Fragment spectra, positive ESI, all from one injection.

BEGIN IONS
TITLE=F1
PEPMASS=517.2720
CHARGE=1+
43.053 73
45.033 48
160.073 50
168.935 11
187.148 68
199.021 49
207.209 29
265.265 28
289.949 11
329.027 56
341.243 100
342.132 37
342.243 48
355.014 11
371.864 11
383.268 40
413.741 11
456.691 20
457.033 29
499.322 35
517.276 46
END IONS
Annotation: Ion formula probably C27H42NaO8+. tR 12.7 min. Collision energy 20.

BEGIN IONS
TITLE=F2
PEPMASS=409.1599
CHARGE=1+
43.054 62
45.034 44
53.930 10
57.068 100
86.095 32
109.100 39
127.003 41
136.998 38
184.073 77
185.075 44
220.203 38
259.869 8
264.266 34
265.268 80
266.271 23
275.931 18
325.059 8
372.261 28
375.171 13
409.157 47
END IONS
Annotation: Fragments with one fitting formula: 109.100 C8H13+, 43.054 C3H7+. No formula scored well. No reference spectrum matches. tR 12.7 min. Collision energy 20.

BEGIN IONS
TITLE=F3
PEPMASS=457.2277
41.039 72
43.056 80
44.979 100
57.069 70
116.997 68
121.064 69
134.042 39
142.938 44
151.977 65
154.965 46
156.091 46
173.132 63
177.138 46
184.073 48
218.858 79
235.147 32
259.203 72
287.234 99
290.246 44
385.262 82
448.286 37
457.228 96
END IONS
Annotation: Fragments with one fitting formula: 121.064 C8H9O+, 41.039 C3H5+. No formula scored well. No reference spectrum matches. tR 12.7 min. Collision energy 20.

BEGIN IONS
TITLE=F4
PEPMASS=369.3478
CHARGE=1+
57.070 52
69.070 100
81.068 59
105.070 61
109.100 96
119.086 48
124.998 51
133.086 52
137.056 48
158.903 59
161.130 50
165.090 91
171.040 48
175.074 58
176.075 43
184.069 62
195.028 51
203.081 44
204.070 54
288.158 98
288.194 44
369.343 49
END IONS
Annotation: Fragments with one fitting formula: 165.090 C10H13O2+, 109.100 C8H13+. No formula scored well. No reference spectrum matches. The spectrum may be mixed. tR 12.7 min. Collision energy 20.

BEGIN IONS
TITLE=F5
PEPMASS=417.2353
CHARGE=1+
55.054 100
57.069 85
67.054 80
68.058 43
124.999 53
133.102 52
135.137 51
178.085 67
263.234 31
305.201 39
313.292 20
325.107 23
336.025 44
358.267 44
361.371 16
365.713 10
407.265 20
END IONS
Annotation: Fragments with one fitting formula: 67.054 C5H7+, 55.054 C4H7+. No formula scored well. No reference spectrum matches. tR 12.8 min. Collision energy 20.

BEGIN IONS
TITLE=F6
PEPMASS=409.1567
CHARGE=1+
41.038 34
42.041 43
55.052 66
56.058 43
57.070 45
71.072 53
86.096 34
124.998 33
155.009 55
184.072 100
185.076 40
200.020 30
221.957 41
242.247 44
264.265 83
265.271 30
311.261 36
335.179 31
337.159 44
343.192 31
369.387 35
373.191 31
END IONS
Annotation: Fragments with one fitting formula: 86.096 C5H12N+, 41.038 C3H5+. No formula scored well. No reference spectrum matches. tR 12.7 min. Collision energy 20.

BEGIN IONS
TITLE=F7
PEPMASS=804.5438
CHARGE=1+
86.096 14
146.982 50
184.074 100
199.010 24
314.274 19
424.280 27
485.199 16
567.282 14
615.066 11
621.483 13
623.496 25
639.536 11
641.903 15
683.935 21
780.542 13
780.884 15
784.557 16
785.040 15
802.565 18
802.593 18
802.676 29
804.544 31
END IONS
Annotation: Ion formula probably C46H79NO8P+. A better scan would help confirm this. tR 12.8 min. Collision energy 20.

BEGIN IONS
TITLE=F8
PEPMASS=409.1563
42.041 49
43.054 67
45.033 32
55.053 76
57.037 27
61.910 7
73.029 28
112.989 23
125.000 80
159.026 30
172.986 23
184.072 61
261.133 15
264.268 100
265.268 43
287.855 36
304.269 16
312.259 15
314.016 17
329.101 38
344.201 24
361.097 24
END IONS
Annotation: Fragments with one fitting formula: 45.033 C2H5O+, 43.054 C3H7+. No formula scored well. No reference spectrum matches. tR 12.7 min. Collision energy 20.

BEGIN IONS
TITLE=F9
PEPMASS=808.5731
43.055 9
116.053 5
124.995 6
184.072 100
207.998 8
250.248 5 C15H33NNa+
278.120 6
359.139 7
367.329 5
395.306 6
606.544 8
622.542 6
623.489 5
626.579 4 C40H77NNaO2+
652.593 5
654.612 5 C42H81NNaO2+
691.138 4
718.185 6
750.613 5
796.628 5
806.559 6
808.577 21 C44H84NNaO8P+ precursor
END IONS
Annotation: Ion formula probably C44H84NNaO8P+. Class: Glycerophospholipids. Another ion of the same compound would help confirm this. Estimated probability 0.88. tR 12.7 min. Collision energy 20.

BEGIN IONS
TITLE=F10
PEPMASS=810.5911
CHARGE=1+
124.999 11 C2H6O4P+
138.133 2
146.979 3
184.071 100 C5H15NO4P+
185.078 5
187.077 3
367.280 2
534.230 2
626.509 2
626.574 3
685.793 2
808.579 5
810.593 3 C46H85NO8P+ precursor
END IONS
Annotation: C46H85NO8P+; most likely C46H84NO8P as [M+H]+. No structure assigned. Class: Glycerophospholipids. Estimated probability 0.90. tR 12.7 min. Collision energy 20.

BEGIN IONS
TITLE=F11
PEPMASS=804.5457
107.100 25
146.983 33 C4H4O4P+
184.071 85 C9H12O4+•
330.182 15 C23H24NO+
337.272 15 C21H37O3+
369.350 15
467.095 20
599.154 12
603.534 12 C42H69NO+•
621.484 13 C41H65O4+
622.483 28
626.469 13 C32H69NO8P+
628.591 11
724.335 11
745.469 23
759.506 26
784.571 17
789.369 19
802.477 20
802.550 16
802.681 14
804.543 100 C46H79NO8P+ precursor
END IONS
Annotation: Likely the lipid PC 38:7 (C46H78NO8P, [M+H]+). Estimated probability 0.74. tR 12.8 min. Collision energy 20.

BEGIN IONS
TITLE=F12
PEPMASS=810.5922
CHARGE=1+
85.101 3
124.999 9 C2H6O4P+
146.977 3
184.072 100 C5H15NO4P+
185.076 8
625.535 3
626.578 4
627.532 3
646.297 3
651.527 4
665.365 3
732.322 2
789.610 2
793.567 3
808.573 9
810.594 7 C46H85NO8P+ precursor
END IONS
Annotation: C46H85NO8P+; most likely C46H84NO8P as [M+H]+. No structure assigned. Class: Glycerophospholipids. Estimated probability 0.93. tR 12.7 min. Collision energy 20.

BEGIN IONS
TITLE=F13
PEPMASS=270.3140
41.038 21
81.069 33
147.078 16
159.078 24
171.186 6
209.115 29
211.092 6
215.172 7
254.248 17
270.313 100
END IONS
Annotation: Ion formula C18H40N+; adduct and structure open. A better scan would help confirm this. tR 12.7 min. Collision energy 20.

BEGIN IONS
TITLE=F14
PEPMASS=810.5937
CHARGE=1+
86.095 3
146.982 2
166.062 2
183.842 4
184.072 100 C5H15NO4P+
185.075 8
186.075 4
197.130 2
258.106 4
264.268 3
398.092 3
469.257 3
603.525 2
626.587 3
627.524 3
628.545 4
759.988 2
794.589 3
803.329 3
808.419 3
808.581 11
810.593 11 C46H85NO8P+ precursor
END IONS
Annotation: C46H85NO8P+; most likely C46H84NO8P as [M+H]+. No structure assigned. Class: Glycerophospholipids. Estimated probability 0.90. The spectrum may be mixed. tR 12.7 min. Collision energy 20.

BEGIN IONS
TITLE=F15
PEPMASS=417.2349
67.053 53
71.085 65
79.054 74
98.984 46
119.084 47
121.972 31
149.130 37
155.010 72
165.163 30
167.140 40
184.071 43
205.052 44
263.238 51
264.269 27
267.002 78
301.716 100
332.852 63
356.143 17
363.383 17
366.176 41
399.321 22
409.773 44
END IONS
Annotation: Fragments with one fitting formula: 79.054 C6H7+, 71.085 C5H11+, 67.053 C5H7+. No formula scored well. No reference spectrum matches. tR 12.8 min. Collision energy 20.

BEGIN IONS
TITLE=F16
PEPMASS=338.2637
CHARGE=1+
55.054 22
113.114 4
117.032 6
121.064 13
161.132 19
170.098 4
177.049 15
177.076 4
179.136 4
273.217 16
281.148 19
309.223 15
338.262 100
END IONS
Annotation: Fragments with one fitting formula: 161.132 C12H17+, 121.064 C8H9O+, 55.054 C4H7+. No formula scored well. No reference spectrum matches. tR 12.8 min. Collision energy 20.

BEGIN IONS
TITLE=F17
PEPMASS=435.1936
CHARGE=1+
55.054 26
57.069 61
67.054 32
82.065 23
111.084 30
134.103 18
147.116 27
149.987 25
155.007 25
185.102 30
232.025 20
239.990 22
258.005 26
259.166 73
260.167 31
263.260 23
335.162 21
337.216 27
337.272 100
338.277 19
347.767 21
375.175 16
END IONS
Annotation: Fragments with one fitting formula: 147.116 C11H15+, 67.054 C5H7+, 57.069 C4H9+, 55.054 C4H7+. No formula scored well. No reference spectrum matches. tR 12.8 min. Collision energy 20.

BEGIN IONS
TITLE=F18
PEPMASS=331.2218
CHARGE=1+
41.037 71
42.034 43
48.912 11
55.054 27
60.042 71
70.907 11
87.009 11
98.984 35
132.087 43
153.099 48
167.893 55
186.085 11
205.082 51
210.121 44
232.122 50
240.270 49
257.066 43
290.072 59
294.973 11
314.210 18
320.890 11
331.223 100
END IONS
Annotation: Fragments with one fitting formula: 55.054 C4H7+, 42.034 C2H4N+. No formula scored well. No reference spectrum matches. tR 12.8 min. Collision energy 20.

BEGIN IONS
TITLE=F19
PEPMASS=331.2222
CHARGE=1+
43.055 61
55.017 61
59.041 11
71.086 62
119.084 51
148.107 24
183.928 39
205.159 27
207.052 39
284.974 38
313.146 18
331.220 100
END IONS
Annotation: Fragments with one fitting formula: 55.017 C3H3O+. No formula scored well. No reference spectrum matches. tR 12.7 min. Collision energy 20.

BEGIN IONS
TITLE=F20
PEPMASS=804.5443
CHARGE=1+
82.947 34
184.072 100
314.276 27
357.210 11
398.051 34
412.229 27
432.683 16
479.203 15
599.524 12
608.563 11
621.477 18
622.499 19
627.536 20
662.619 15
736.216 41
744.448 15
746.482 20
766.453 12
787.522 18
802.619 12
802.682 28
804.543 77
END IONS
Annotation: Ion formula probably C46H79NO8P+. A better scan would help confirm this. tR 12.7 min. Collision energy 20.

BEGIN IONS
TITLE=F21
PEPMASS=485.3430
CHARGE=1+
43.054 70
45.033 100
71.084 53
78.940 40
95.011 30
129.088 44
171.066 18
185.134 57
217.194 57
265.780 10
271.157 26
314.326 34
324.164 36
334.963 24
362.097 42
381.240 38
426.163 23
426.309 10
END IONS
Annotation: Fragments with one fitting formula: 71.084 C5H11+, 45.033 C2H5O+, 43.054 C3H7+. No formula scored well. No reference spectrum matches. The spectrum may be mixed. tR 12.7 min. Collision energy 20.

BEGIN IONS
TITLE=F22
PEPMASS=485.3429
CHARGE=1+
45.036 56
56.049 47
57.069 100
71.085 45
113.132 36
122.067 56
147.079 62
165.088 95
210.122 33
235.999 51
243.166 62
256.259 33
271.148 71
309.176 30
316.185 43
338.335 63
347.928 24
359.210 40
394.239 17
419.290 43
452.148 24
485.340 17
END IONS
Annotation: Fragments with one fitting formula: 71.085 C5H11+, 57.069 C4H9+, 56.049 C3H6N+. No formula scored well. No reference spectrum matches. tR 12.7 min. Collision energy 20.

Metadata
Source: Homo sapiens
Mass spectrometer: Bruker TIMS tof MS
Preparation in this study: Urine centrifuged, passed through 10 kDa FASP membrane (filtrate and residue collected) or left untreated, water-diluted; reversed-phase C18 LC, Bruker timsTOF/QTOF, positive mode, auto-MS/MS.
Material: urine
Extract: FASP residue (concentrate)
This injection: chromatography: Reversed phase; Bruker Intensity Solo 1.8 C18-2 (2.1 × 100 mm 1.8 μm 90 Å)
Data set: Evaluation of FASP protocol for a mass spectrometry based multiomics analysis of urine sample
